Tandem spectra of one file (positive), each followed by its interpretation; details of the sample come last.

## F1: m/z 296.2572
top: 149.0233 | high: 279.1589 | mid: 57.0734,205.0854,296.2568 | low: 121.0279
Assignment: Best ion formula, uncertain: C18H34NO2+. Another ion of the same compound would help confirm this. Some main peaks are unassigned, so the spectrum may be mixed. Retention 63 s.

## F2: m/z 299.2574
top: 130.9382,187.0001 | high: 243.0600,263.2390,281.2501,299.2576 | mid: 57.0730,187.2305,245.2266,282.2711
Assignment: Ion formula C18H35O3+; adduct and structure open. This scan alone may not settle the call. Retention 63 s.

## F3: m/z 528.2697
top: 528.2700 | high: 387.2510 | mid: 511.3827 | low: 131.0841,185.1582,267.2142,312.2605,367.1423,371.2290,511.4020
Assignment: Best ion formula, uncertain: C26H43NO8P+. Retention 64 s.

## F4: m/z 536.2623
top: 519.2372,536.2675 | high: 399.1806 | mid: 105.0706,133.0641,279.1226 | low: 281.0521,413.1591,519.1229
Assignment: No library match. Ranked ion formulas (unconfirmed): C23H42N3O9S+, score 0.41. Mass differences fit NH3 to 519.2372. Fragments with one fitting formula: 105.0706 C8H9+. Retention 64 s.

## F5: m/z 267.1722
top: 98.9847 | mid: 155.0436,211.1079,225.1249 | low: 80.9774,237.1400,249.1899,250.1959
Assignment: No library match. Ranked ion formulas (unconfirmed): C12H28O4P+, score 0.15. Retention 65 s.

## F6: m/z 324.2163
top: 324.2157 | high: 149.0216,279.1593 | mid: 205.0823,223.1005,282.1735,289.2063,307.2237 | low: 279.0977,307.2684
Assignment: Best ion formula, uncertain: C18H30NO4+. This scan alone may not settle the call. Retention 66 s.

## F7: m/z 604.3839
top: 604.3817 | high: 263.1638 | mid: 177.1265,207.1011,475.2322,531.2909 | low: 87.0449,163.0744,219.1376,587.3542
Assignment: Likely Cc1cc(CCC(=O)OCCOCCOCCOC(=O)CCc2cc(C)c(O)c(C(C)(C)C)c2)cc(C(C)(C)C)c1O (C34H50O8, [M+NH4]+). Likely class: Benzene and substituted derivatives. (p = 0.81). Retention 67 s.
Assigned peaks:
  m/z 604.3817 C34H54NO8+ (precursor)
  m/z 587.3542 C34H51O8+ (NH3 lost)
  m/z 475.2322 C26H35O8+ (C8H19N lost)
  m/z 263.1638 C16H23O3+ (*CCOC(=O)CCc1cc(C)c(O)c(C(C)(C)C)c1)
  m/z 219.1376 C14H19O2+ (*C(=O)CCc1cc(C)c(O)c(C(C)(C)C)c1)
  m/z 207.1011 C12H15O3+
  m/z 177.1265 C12H17O+ (*Cc1cc(C)c(O)c(C(C)(C)C)c1)
  m/z 163.0744 C10H11O2+
Candidates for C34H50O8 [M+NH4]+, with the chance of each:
  Cc1cc(CCC(=O)OCCOCCOCCOC(=O)CCc2cc(C)c(O)c(C(C)(C)C)c2)cc(C(C)(C)C)c1O (0.81)
  Cc1cc(O)c(C(C)(C)C)cc1CCC(=O)OCCOCCOCCOC(=O)CCc1cc(C(C)(C)C)c(O)cc1C (0.05)
  something else (0.14)

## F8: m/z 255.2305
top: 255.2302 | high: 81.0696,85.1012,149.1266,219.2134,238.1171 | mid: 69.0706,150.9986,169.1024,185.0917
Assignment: Ion formula C16H31O2+; adduct and structure open. This scan alone may not settle the call. Retention 68 s.

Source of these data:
Source: Homo sapiens
Run details: genotype: scrambled shRNA control; material: cultured cells; strain: GSC 8-11
Data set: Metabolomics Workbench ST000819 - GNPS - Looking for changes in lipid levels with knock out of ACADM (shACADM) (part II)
Tags: Metabolomics Workbench, ST000819, MS analysis
